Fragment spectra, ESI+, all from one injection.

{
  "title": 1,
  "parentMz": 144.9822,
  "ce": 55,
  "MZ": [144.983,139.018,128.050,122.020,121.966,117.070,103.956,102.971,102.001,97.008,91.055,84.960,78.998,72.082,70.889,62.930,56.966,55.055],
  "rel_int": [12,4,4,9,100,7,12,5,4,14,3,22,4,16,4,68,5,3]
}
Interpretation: Reads as inorganic or metal-containing ion. (p = 0.80). RT 213 s.

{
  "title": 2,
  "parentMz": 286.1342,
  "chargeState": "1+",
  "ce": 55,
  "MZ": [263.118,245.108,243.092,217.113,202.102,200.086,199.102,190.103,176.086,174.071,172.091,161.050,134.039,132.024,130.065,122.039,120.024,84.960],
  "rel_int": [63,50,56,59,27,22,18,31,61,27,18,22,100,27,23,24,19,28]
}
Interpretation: Low-mass fragments fit 130.065 C9H8N+. Often a marker: 130.065 (indole methylene); isomers are possible. RT 219 s.

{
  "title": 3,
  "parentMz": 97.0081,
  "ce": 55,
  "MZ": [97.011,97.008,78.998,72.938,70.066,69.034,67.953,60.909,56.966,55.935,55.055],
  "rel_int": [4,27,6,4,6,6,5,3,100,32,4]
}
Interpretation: Reads as inorganic or metal-containing ion. (p = 0.80). RT 215 s.

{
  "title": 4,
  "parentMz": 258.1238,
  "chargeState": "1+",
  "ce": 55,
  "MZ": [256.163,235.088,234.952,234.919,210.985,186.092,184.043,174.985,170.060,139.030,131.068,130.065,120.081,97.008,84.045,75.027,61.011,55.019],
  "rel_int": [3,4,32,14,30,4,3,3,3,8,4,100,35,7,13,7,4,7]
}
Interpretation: Likely formula C14H15N3O2 ([M+H]+, ion C14H16N3O2+). (p = 0.70). RT 216 s.
Peak assignments: m/z 55.019 C3H3O+ | m/z 84.045 C4H6NO+ | m/z 120.081 C8H10N+ | m/z 130.065 C9H8N+
Ranked candidates for C14H15N3O2 [M+H]+: N-(1H-indol-3-ylmethyl)-5-oxopyrrolidine-2-carboxamide, O=C1CCC(C(=O)NCc2c[nH]c3ccccc23)N1, p=27% | something else, p=73%

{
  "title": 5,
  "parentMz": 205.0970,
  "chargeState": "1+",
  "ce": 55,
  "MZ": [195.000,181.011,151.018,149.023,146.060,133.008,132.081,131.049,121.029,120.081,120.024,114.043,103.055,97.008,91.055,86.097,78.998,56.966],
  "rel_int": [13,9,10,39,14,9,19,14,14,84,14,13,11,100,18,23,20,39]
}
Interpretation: Likely formula C11H12N2O2 ([M+H]+, ion C11H13N2O2+). Much of the strong signal is not assigned to this ion. RT 214 s.

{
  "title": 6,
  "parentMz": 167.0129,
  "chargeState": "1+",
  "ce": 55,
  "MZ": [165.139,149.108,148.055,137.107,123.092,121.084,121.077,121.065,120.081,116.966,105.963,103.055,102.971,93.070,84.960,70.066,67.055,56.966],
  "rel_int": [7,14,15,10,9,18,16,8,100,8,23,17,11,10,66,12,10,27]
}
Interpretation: No annotation. RT 216 s.

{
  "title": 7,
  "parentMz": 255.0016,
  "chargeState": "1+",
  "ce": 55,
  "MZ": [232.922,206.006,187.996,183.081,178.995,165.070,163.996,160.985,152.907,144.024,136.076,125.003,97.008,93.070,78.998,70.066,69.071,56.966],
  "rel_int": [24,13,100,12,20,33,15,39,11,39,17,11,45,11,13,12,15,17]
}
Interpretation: No annotation. RT 210 s.

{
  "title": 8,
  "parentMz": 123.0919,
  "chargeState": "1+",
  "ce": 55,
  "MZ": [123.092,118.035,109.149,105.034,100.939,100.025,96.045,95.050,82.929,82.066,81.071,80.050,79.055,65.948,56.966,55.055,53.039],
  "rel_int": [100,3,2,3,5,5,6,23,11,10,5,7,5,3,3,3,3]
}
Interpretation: Best ion formula, uncertain: C7H11N2+. This spectrum alone may not be enough to confirm it. The spectrum may be mixed. RT 206 s.

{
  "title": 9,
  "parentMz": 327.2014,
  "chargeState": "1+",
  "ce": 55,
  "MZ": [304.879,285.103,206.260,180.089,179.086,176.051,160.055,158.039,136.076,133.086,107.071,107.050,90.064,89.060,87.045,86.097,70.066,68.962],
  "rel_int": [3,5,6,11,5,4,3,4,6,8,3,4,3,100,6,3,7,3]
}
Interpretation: Tentatively heptaethylene glycol, OCCOCCOCCOCCOCCOCCOCCO (C14H30O8, [M+H]+). (p = 0.58). RT 207 s.
Peak assignments: m/z 87.045 C4H7O2+ | m/z 89.060 C4H9O2+ | m/z 133.086 C6H13O3+
Ranked candidates for C14H30O8 [M+H]+: heptaethylene glycol, OCCOCCOCCOCCOCCOCCOCCO, p=58% | something else, p=42%

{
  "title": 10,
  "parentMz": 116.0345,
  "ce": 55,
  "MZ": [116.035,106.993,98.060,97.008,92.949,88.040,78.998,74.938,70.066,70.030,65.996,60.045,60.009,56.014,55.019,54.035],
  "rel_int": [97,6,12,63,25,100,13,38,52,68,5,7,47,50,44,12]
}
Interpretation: Likely formula C4H5NO3 ([M+H]+, ion C4H6NO3+). (p = 0.83). RT 209 s.
Peak assignments: m/z 54.035 C3H4N+ (loss of CH2O3) | m/z 55.019 C3H3O+ (loss of CH3NO2) | m/z 56.014 C2H2NO+ (loss of C2H4O2) | m/z 60.009 CH2NO2+ (loss of C3H4O) | m/z 60.045 C2H6NO+ (loss of C2O2) | m/z 70.030 C3H4NO+ (loss of CH2O2) | m/z 88.040 C3H6NO2+ (loss of CO) | m/z 116.035 C4H6NO3+ precursor
Ranked candidates for C4H5NO3 [M+H]+: N-Hydroxysuccinimide, O=C1CCC(=O)N1O, p=27% | something else, p=73%

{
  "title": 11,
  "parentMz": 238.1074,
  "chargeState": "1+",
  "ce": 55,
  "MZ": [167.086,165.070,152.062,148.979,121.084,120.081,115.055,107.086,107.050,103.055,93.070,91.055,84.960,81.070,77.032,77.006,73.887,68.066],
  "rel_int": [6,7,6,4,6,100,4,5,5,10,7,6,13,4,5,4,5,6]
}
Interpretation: [M+H]+ of C12H15NO4, probably N-lactoyl-phenylalanine, CC(O)C(=O)NC(Cc1ccccc1)C(=O)O. (p = 0.86). RT 215 s.
Peak assignments: m/z 81.070 C6H9+ | m/z 91.055 C7H7+ benzyl/tropylium | m/z 93.070 C7H9+ (*Cc1ccccc1) | m/z 103.055 C8H7+ | m/z 107.050 C7H7O+ | m/z 107.086 C8H11+ | m/z 115.055 C9H7+ | m/z 120.081 C8H10N+ phenylalanine immonium
Ranked candidates for C12H15NO4 [M+H]+: N-lactoyl-phenylalanine, CC(O)C(=O)NC(Cc1ccccc1)C(=O)O, p=86% | something else, p=14%

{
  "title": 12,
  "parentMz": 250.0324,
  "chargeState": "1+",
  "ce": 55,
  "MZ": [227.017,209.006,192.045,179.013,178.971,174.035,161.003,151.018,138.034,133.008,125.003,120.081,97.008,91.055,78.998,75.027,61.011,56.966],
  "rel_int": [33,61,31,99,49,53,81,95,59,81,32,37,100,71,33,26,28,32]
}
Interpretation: Unknown. RT 214 s.

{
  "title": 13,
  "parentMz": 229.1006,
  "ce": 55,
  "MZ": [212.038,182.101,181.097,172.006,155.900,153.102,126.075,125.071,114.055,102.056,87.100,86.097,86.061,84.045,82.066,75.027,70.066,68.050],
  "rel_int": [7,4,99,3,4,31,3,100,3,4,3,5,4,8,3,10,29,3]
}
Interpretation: Tentatively cyclo(methionylpropyl), CSCCC1NC(=O)C2CCCN2C1=O or a related isomer (C10H16N2O2S, [M+H]+). (p = 0.57). RT 209 s.
Peak assignments: m/z 70.066 C4H8N+ | m/z 75.027 C3H7S+ | m/z 84.045 C4H6NO+ | m/z 86.097 C5H12N+ | m/z 125.071 C6H9N2O+ | m/z 153.102 C8H13N2O+ (loss of C2H4OS) | m/z 181.097 C9H13N2O2+ (loss of CH4S)
Ranked candidates for C10H16N2O2S [M+H]+: cyclo(methionylpropyl), CSCCC1NC(=O)C2CCCN2C1=O, p=57% | something else, p=43%

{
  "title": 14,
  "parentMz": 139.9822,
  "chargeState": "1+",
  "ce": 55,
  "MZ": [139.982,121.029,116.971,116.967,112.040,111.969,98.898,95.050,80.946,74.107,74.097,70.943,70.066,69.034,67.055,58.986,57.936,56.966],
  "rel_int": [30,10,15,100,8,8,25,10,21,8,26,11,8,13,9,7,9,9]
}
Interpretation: Reads as inorganic or metal-containing ion. (p = 0.80) The spectrum may be mixed. RT 206 s.

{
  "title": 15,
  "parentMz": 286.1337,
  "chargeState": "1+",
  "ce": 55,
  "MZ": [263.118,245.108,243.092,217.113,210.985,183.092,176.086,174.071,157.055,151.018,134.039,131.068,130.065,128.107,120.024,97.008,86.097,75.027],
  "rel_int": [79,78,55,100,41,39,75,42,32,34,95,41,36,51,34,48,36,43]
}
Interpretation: Low-mass fragments fit 128.107 C7H14NO+, 86.097 C5H12N+. Often a marker: 86.097 (leucine or isoleucine immonium); isomers are possible. RT 208 s.

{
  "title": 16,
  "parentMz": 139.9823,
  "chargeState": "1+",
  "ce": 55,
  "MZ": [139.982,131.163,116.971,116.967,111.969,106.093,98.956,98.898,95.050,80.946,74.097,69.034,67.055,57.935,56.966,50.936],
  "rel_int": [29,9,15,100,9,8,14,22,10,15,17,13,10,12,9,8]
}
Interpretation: Reads as inorganic or metal-containing ion. (p = 0.80). RT 217 s.

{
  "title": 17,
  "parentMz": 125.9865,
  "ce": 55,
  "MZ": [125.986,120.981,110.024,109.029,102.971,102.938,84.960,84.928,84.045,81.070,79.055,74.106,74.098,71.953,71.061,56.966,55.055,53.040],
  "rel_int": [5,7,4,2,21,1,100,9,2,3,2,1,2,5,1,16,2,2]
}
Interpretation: Reads as calcium adduct ion (CaC3H4NO2+). (p = 0.65). RT 212 s.

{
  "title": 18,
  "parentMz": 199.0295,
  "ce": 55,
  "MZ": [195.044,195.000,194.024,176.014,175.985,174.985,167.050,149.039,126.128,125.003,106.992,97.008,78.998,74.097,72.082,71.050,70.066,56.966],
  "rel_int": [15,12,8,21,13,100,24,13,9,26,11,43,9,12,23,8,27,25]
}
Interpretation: Low-mass fragments fit 71.050 C4H7O+. RT 216 s.

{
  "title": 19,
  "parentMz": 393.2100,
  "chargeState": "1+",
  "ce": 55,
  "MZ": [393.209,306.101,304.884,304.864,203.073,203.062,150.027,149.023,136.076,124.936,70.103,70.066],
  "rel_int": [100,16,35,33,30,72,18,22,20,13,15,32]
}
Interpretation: Low-mass fragments fit 149.023 C8H5O3+, 70.066 C4H8N+. Often a marker: 149.023 (phthalate), 70.066 (proline immonium); isomers are possible. RT 219 s.

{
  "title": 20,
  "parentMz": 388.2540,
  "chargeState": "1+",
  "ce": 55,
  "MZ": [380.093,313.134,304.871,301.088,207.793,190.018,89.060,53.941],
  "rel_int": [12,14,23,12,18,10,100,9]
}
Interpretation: [M+NH4]+ of C16H34O9, probably Octaethylene glycol, OCCOCCOCCOCCOCCOCCOCCOCCO. (p = 0.82). RT 214 s.
Peak assignments: m/z 89.060 C4H9O2+ (*CCOCCO)
Ranked candidates for C16H34O9 [M+NH4]+: Octaethylene glycol, OCCOCCOCCOCCOCCOCCOCCOCCO, p=82% | something else, p=18%

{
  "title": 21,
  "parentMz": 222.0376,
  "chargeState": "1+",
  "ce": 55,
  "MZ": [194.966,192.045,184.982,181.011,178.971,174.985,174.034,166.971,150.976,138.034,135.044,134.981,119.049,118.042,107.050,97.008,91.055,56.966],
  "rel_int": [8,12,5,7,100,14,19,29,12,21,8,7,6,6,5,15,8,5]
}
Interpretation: Losses from the precursor: CH4S to 174.034. RT 218 s.

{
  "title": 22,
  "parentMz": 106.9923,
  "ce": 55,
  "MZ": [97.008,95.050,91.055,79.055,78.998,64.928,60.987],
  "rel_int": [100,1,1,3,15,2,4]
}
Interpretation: Reads as aluminium adduct ion (AlCH4O4+). (p = 0.80). RT 216 s.

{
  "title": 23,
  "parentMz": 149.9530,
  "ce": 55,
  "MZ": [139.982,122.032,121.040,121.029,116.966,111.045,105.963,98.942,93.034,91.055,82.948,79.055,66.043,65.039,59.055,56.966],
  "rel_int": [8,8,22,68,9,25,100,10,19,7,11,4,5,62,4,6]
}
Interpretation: Losses from the precursor: CO2 to 105.963. RT 210 s.

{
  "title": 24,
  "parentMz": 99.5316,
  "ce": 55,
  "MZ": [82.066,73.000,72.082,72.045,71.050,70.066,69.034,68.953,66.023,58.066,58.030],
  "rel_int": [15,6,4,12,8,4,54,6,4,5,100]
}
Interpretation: Not annotated. The spectrum may be mixed. RT 206 s.

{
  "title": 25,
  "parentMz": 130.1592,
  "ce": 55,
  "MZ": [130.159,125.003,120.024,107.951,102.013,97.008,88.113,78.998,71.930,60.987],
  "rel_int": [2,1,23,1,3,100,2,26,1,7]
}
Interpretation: Best ion formula, uncertain: C8H20N+. Much of the strong signal is not assigned to this ion. The spectrum may be mixed. RT 209 s.

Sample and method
Source: Bacteroides thetaiotaomicron
Mass spectrometer: Thermo Q-Exactive HF
Study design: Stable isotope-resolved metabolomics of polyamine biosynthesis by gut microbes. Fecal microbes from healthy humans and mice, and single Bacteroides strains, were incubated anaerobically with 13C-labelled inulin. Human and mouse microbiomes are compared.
Sample metadata: treatment: 13C-labelled inulin tracer; material: microbial cells; method: Fmoc-derivatization-LC-HRMS; strain: ATCC 29148; time: 24 h
Data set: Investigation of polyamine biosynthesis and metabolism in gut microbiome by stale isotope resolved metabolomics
